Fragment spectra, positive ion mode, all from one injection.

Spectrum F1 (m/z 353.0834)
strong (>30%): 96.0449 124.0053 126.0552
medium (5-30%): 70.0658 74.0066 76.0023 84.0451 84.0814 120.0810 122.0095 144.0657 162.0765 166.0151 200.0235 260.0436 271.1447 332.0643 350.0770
Best ion formula, uncertain: C12H21N2O6S2+. A better scan would help confirm this. Retention time: 332 s.
Peaks: 200.0235 = C4H10NO6S+ loss of C8H11NS; 162.0765 = C6H12NO4+ loss of C6H9NO2S2; 144.0657 = C6H10NO3+; 126.0552 = C6H8NO2+; 120.0810 = C8H10N+; 96.0449 = C5H6NO+; 84.0814 = C5H10N+; 84.0451 = C4H6NO+; 76.0023 = CH2NO3+; 74.0066 = C2H4NS+; 70.0658 = C4H8N+
Structure candidates for C12H22N2O7S2 [M+H-H2O]+, most likely first: CSSCC(NC(C)=O)C(=O)NC1C(O)OC(CO)C(O)C1O (in silico) (12%); not listed (88%)

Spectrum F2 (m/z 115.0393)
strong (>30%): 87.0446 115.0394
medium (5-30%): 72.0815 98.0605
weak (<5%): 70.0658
Best ion formula, uncertain: C5H7O3+. Retention time: 333 s.
Peaks: 115.0394 = C5H7O3+ precursor; 87.0446 = C4H7O2+ loss of CO

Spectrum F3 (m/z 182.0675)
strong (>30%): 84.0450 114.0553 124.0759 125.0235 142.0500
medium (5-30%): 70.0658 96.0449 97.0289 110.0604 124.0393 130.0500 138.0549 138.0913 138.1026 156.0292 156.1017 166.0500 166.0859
The ion is C6H8N5O2+. A better scan would help confirm this. Retention time: 336 s.

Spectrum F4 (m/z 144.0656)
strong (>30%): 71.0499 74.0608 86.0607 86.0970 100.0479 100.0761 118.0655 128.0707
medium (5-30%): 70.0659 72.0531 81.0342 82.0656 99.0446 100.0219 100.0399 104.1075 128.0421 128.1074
The ion is C6H10NO3+. Retention time: 337 s.

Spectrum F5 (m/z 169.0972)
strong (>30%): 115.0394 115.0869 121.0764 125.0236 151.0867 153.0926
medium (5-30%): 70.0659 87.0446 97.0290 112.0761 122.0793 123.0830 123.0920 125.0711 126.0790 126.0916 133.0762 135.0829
Ion C8H13N2O2+, likely [M+H]+ of C8H12N2O2; structure open. Retention time: 337 s.
Peaks: 151.0867 = C8H11N2O+ loss of H2O; 133.0762 = C8H9N2+ loss of 2 H2O; 126.0916 = C7H12NO+ loss of HNCO; 125.0711 = C6H9N2O+ loss of C2H4O; 123.0920 = C7H11N2+ loss of CH2O2; 121.0764 = C7H9N2+ loss of CH4O2; 115.0869 = C5H11N2O+ loss of C3H2O; 112.0761 = C6H10NO+ loss of C2H3NO; 97.0290 = C5H5O2+ loss of C3H8N2; 87.0446 = C4H7O2+ loss of C4H6N2; 70.0659 = C4H8N+ loss of C4H5NO2

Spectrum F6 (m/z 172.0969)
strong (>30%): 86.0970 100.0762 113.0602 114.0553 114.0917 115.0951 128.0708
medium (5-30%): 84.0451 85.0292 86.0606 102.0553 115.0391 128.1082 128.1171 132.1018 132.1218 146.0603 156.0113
Ion C8H14NO3+, likely [M+H]+ of C8H13NO3; structure open. Retention time: 338 s.
Peaks: 128.1082 = C7H14NO+ loss of CO2; 128.0708 = C6H10NO2+ loss of C2H4O; 115.0391 = C5H7O3+ loss of C3H7N; 114.0917 = C6H12NO+ loss of C2H2O2; 114.0553 = C5H8NO2+ loss of C3H6O; 113.0602 = C6H9O2+ loss of C2H5NO; 102.0553 = C4H8NO2+ loss of C4H6O; 100.0762 = C5H10NO+ loss of C3H4O2; 86.0970 = C5H12N+ loss of C3H2O3; 86.0606 = C4H8NO+ loss of C4H6O2; 85.0292 = C4H5O2+ loss of C4H9NO; 84.0451 = C4H6NO+ loss of C4H8O2

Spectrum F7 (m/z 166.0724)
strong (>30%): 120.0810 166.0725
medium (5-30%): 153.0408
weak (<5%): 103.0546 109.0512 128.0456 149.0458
Best ion formula, uncertain: C6H8N5O+. Retention time: 341 s.

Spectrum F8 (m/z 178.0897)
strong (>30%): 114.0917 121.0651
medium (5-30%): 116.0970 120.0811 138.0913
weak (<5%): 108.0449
Best ion formula, uncertain: C7H16NO2S+. This spectrum alone may not be enough to confirm it. Retention time: 341 s.
Peaks: 114.0917 = C6H12NO+ loss of CH4OS

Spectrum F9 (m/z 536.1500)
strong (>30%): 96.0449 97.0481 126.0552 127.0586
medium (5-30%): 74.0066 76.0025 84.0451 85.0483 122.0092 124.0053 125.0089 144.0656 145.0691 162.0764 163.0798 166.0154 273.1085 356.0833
Fragments with one fitting formula: 162.0764 C6H12NO4+, 144.0656 C6H10NO3+, 126.0552 C6H8NO2+, 96.0449 C5H6NO+, 84.0451 C4H6NO+. No confident formula. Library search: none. Retention time: 344 s.

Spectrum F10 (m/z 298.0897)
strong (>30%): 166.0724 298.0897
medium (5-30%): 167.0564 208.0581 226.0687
The ion is C11H17NNaO7+. Another ion of the same compound would help confirm this. Retention time: 345 s.

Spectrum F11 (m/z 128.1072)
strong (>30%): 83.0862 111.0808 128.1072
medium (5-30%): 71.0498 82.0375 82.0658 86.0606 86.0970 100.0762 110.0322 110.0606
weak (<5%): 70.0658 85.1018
Ion C7H14NO+, likely [M+H]+ of C7H13NO; structure open. Retention time: 345 s.
Peaks: 128.1072 = C7H14NO+ precursor; 111.0808 = C7H11O+ loss of NH3; 100.0762 = C5H10NO+ loss of C2H4; 86.0970 = C5H12N+ loss of C2H2O; 86.0606 = C4H8NO+ loss of C3H6; 85.1018 = C6H13+ loss of HNCO; 83.0862 = C6H11+ loss of CH3NO; 82.0658 = C5H8N+ loss of C2H6O; 71.0498 = C4H7O+ loss of C3H7N; 70.0658 = C4H8N+ loss of C3H6O

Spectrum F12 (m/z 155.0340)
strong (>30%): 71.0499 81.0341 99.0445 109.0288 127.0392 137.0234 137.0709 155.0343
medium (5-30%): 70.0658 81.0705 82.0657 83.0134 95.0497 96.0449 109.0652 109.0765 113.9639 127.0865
Losses from the precursor: H2O to 137.0234, CO to 127.0392, CH2O2 to 109.0288, C2H2O3 to 81.0341. Fragments with one fitting formula: 127.0392 C6H7O3+, 109.0288 C6H5O2+, 99.0445 C5H7O2+, 95.0497 C6H7O+, 83.0134 C4H3O2+, 81.0341 C5H5O+, 71.0499 C4H7O+. No confident formula. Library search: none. Retention time: 347 s.

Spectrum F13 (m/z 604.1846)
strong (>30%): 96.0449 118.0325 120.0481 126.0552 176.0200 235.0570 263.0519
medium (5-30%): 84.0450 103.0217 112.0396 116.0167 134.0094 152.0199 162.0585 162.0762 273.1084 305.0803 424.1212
Losses from the precursor: C6H12O6 to 424.1212. Fragments with one fitting formula: 162.0762 C6H12NO4+, 126.0552 C6H8NO2+, 112.0396 C5H6NO2+, 96.0449 C5H6NO+, 84.0450 C4H6NO+. No confident formula. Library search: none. Retention time: 351 s.

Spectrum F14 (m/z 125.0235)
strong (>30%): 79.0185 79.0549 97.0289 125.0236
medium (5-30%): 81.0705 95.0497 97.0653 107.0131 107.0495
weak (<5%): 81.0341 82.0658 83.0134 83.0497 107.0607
Ion C6H5O3+, likely [M+H]+ of C6H4O3; structure open. Retention time: 352 s.
Peaks: 125.0236 = C6H5O3+ precursor; 97.0289 = C5H5O2+ loss of CO; 83.0134 = C4H3O2+ loss of C2H2O; 81.0341 = C5H5O+ loss of CO2; 79.0185 = C5H3O+ loss of CH2O2
Structure candidates for C6H4O3 [M+H]+, most likely first: 2,5-Furandicarboxaldehyde, O=Cc1ccc(C=O)o1 (12%); 6-oxopyran-3-carbaldehyde, O=Cc1ccc(=O)oc1 (4%); 2-(5-oxofuran-2-ylidene)acetaldehyde, O=CC=C1C=CC(=O)O1 (4%); 7,8-dioxabicyclo[4.2.0]octa-1,3,5-trien-2-ol, Oc1cccc2ooc12 (3%); not listed (77%)

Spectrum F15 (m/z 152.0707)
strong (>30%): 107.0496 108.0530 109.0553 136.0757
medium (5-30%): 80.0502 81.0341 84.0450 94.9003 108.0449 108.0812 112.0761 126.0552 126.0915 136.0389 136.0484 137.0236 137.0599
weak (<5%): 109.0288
The ion is C8H10NO2+. Retention time: 355 s.

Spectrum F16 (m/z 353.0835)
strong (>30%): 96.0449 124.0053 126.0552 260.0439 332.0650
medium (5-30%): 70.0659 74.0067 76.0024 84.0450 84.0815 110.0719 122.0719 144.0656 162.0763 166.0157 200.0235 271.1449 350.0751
Fragments with one fitting formula: 162.0763 C6H12NO4+, 144.0656 C6H10NO3+, 126.0552 C6H8NO2+, 122.0719 C6H8N3+, 110.0719 C5H8N3+, 96.0449 C5H6NO+, 84.0815 C5H10N+, 84.0450 C4H6NO+. No confident formula. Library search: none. Retention time: 356 s.

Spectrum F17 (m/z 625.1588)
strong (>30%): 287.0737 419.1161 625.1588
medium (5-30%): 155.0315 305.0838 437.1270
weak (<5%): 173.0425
Ion C22H34NaO19+, likely [M+Na]+ of C22H34O19; structure open. Likely class: Organooxygen compounds. Retention time: 356 s.
Peaks: 625.1588 = C22H34NaO19+ precursor; 437.1270 = C15H26NaO13+ loss of C7H8O6; 419.1161 = C15H24NaO12+; 305.0838 = C10H18NaO9+; 287.0737 = C10H16NaO8+; 173.0425 = C5H10NaO5+; 155.0315 = C5H8NaO4+
Structure candidates for C22H34O19 [M+Na]+, most likely first: Ribocitrin, O=C(O)CCC(CC(=O)O)(OC1OC(CO)C(OC2OC(CO)C(O)C2OC2OC(CO)C(O)C2O)C1O)C(=O)O (46%); O=C(O)CCC(CC(=O)O)(OC1OC(CO)C(OC2OC(CO)C(O)C2O)C1OC1OC(CO)C(O)C1O)C(=O)O (18%); not listed (36%)

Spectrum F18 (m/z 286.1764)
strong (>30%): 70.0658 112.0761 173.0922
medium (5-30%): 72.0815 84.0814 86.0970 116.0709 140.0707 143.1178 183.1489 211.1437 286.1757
[M+H]+ of C13H23N3O4; a weak lead is Ile-Pro-Gly, CCC(C)C(N)C(=O)N1CCCC1C(=O)NCC(=O)O or something close to it. Likely class: Carboxylic acids and derivatives. Retention time: 362 s.
Peaks: 286.1757 = C13H24N3O4+ precursor; 211.1437 = C11H19N2O2+ loss of C2H5NO2; 183.1489 = C10H19N2O+ loss of C3H5NO3; 173.0922 = C7H13N2O3+ loss of C6H11NO; 143.1178 = C7H15N2O+ loss of C6H9NO3; 140.0707 = C7H10NO2+ loss of C6H14N2O2; 116.0709 = C5H10NO2+ loss of C8H14N2O2; 112.0761 = C6H10NO+ loss of C7H14N2O3; 86.0970 = C5H12N+; 84.0814 = C5H10N+; 72.0815 = C4H10N+; 70.0658 = C4H8N+
Structure candidates for C13H23N3O4 [M+H]+, most likely first: Leu-Pro-Gly, CC(C)CC(N)C(=O)N1CCCC1C(=O)NCC(=O)O (30%); Ile-Pro-Gly, CCC(C)C(N)C(=O)N1CCCC1C(=O)NCC(=O)O (10%); not listed (60%)

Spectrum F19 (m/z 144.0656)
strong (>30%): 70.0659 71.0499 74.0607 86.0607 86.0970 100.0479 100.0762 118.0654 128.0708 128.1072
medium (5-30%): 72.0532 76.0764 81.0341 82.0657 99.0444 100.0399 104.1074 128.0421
The ion is C6H10NO3+. Retention time: 362 s.

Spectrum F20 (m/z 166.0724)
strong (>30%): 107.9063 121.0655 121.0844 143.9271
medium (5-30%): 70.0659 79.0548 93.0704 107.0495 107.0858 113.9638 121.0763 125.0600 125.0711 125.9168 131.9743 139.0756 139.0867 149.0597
Best ion formula, uncertain: C6H8N5O+. A better scan would help confirm this. Much of the strong signal is not assigned to this ion. Retention time: 364 s.

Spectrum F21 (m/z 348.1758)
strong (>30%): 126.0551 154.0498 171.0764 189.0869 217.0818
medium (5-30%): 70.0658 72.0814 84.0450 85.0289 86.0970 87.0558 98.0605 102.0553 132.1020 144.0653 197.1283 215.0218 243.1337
[M+H]+ of C14H25N3O7; a weak lead is Ser-Glu-Ile, CCC(C)C(NC(=O)C(CCC(=O)O)NC(=O)C(N)CO)C(=O)O or something close to it. Retention time: 366 s.
Peaks: 243.1337 = C11H19N2O4+ loss of C3H7NO3; 217.0818 = C8H13N2O5+ loss of C6H13NO2; 197.1283 = C10H17N2O2+ loss of C4H9NO5; 189.0869 = C7H13N2O4+ loss of C7H13NO3; 171.0764 = C7H11N2O3+ loss of C7H15NO4; 154.0498 = C7H8NO3+ loss of C7H18N2O4; 144.0653 = C6H10NO3+; 132.1020 = C6H14NO2+; 126.0551 = C6H8NO2+; 102.0553 = C4H8NO2+; 98.0605 = C5H8NO+; 87.0558 = C3H7N2O+; 86.0970 = C5H12N+; 85.0289 = C4H5O2+; 84.0450 = C4H6NO+; 72.0814 = C4H10N+; 70.0658 = C4H8N+
Structure candidates for C14H25N3O7 [M+H]+, most likely first: Ser-Glu-Leu, CC(C)CC(NC(=O)C(CCC(=O)O)NC(=O)C(N)CO)C(=O)O (24%); Ser-Glu-Ile, CCC(C)C(NC(=O)C(CCC(=O)O)NC(=O)C(N)CO)C(=O)O (7%); not listed (69%)

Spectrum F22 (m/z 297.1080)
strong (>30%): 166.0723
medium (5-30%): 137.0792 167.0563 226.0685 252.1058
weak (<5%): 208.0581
Tentatively NC(CC(=O)NC(Cc1ccc(O)cc1)C(=O)O)C(=O)O (C13H16N2O6, [M+H]+). A better scan would help confirm this. Retention time: 366 s.
Peaks: 167.0563 = C5H11O6+ loss of C8H6N2; 166.0723 = C5H12NO5+ loss of C8H5NO
Structure candidates for C13H16N2O6 [M+H]+, most likely first: NC(CC(=O)NC(Cc1ccc(O)cc1)C(=O)O)C(=O)O (57%); Aspartyltyrosine, NC(CC(=O)O)C(=O)NC(Cc1ccc(O)cc1)C(=O)O (8%); not listed (35%)

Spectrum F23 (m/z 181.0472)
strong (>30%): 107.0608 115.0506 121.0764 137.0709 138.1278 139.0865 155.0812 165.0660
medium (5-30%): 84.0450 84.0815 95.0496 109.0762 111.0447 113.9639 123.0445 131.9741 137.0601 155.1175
Fragments with one fitting formula: 115.0506 C4H7N2O2+, 111.0447 C6H7O2+, 107.0608 C6H7N2+, 95.0496 C6H7O+. No confident formula. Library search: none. Retention time: 367 s.

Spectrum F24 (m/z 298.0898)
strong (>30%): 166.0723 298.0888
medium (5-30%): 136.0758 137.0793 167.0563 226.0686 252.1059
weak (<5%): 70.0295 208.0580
Ion C11H17NNaO7+, likely [M+Na]+ of C11H17NO7; structure open. A better scan would help confirm this. Retention time: 369 s.
Peaks: 298.0888 = C11H17NNaO7+ precursor; 226.0686 = C8H13NNaO5+ loss of C3H4O2; 208.0580 = C8H11NNaO4+ loss of C3H6O3; 167.0563 = C5H11O6+ loss of C6H6NNaO; 166.0723 = C5H12NO5+ loss of C6H5NaO2; 136.0758 = C8H10NO+ loss of C3H7NaO6; 70.0295 = C3H4NO+
Structure candidates for C11H17NO7 [M+Na]+, most likely first: CC(O)=NC1C2OCC(O2)C(O)C1OC(C)C(=O)O (18%); CC(=O)NC1C2COC(O2)C(O)C1OC(C)C(=O)O (7%); C=CC(=O)OC(C(C=O)NC(C)=O)C(O)C(O)CO (4%); not listed (71%)

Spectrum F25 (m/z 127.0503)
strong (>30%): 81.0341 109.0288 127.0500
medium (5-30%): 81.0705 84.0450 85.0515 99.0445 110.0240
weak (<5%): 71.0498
The ion is C5H7N2O2+. Retention time: 370 s.

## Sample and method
Organism: Streptomyces pratensis
Instrument: Q Exactive
Genotype: wild type
Medium: SY
Extract: PBS
Title: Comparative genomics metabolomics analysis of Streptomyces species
